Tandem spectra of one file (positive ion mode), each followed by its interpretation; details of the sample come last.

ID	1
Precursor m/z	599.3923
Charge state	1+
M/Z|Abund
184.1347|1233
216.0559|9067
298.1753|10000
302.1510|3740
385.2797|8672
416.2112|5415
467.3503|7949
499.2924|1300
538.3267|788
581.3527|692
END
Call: Mass differences fit C5H8O4 to 467.3503. No formula scored well. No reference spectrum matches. Elutes at 4.4 min.

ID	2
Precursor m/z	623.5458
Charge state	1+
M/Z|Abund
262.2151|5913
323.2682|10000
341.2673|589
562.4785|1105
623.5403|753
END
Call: Tentative composition C34H72N4NaO4+. This ion alone may not settle the call. Elutes at 5.0 min.
Assigned peaks: 262.2151 = C15H29NNaO+; 323.2682 = C17H36N2NaO2+; 341.2673 = C18H38NaO4+; 623.5403 = precursor

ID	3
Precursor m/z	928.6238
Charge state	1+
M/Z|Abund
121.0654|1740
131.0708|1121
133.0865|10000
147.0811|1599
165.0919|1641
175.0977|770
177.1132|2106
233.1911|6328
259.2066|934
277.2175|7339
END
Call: Tentatively CCCCCCCCc1ccc(OCCOCCOCCOCCOCCOCCOCCOCCOCCOCCOCCOCCOCCOCCOCCOCCO)cc1 or a related isomer (C46H86O17, [M+NH4]+). Elutes at 5.3 min.
Ranked candidates for C46H86O17 [M+NH4]+: 0.27 CC(C)(C)CC(C)(C)c1ccc(OCCOCCOCCOCCOCCOCCOCCOCCOCCOCCOCCOCCOCCOCCOCCOCCO)cc1; 0.13 CCCCCCCCc1ccc(OCCOCCOCCOCCOCCOCCOCCOCCOCCOCCOCCOCCOCCOCCOCCOCCO)cc1; 0.60 none of these
Assigned peaks: 121.0654 = C8H9O+; 131.0708 = C6H11O3+; 133.0865 = C6H13O3+; 147.0811 = C10H11O+; 165.0919 = C10H13O2+; 175.0977 = C8H15O4+; 177.1132 = C8H17O4+; 233.1911 = C16H25O+; 259.2066 = C18H27O+; 277.2175 = C18H29O2+

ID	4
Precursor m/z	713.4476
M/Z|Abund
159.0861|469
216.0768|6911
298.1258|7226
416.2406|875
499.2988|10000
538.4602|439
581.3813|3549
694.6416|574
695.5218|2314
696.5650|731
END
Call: Tentative composition C36H66NaO12+. This ion alone may not settle the call. Elutes at 5.8 min.

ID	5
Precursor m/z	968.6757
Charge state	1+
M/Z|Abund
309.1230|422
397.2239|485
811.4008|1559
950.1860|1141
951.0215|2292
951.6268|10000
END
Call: Ion formula C46H98NO19+; adduct and structure open. This scan alone may not settle the call. Elutes at 5.2 min.

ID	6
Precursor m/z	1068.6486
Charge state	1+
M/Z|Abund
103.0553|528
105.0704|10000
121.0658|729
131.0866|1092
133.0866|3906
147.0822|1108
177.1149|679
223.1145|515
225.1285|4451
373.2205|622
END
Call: Fragments with one fitting formula: 133.0866 C6H13O3+, 131.0866 C10H11+, 121.0658 C8H9O+, 105.0704 C8H9+, 103.0553 C8H7+. No formula scored well. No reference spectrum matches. Elutes at 5.1 min.

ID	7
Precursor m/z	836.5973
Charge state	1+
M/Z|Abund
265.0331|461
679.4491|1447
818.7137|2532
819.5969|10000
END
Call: Ion formula C40H86NO16+; adduct and structure open. This scan alone may not settle the call. Elutes at 5.4 min.

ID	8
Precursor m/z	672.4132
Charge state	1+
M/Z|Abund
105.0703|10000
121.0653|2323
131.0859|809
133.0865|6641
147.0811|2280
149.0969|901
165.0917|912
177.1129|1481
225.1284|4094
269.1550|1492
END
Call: C38H58NO9+; most likely C38H54O9 as [M+NH4]+. No structure assigned. Elutes at 5.7 min.
Ranked candidates for C38H54O9 [M+NH4]+: 0.15 CC(OCCOCCOCCOCCOCCOCCOCCOCCOc1ccc(C(C)c2ccccc2)cc1)c1ccccc1 (in silico); 0.85 none of these
Assigned peaks: 105.0703 = C8H9+; 121.0653 = C8H9O+; 131.0859 = C10H11+; 147.0811 = C10H11O+; 149.0969 = C10H13O+; 165.0917 = C10H13O2+; 225.1284 = C16H17O+; 269.1550 = C18H21O2+

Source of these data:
Sample origin: Homo sapiens
Mass spectrometer: LTQ Orbitrap Velos
Study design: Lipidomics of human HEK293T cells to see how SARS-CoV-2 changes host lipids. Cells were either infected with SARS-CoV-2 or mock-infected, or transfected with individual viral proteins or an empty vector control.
Strain: HEK293T-ACE2
Treatment: SARS-CoV-2 infection (USA-WA1/2020)
Material: cells
Time: 24 h
Dataset: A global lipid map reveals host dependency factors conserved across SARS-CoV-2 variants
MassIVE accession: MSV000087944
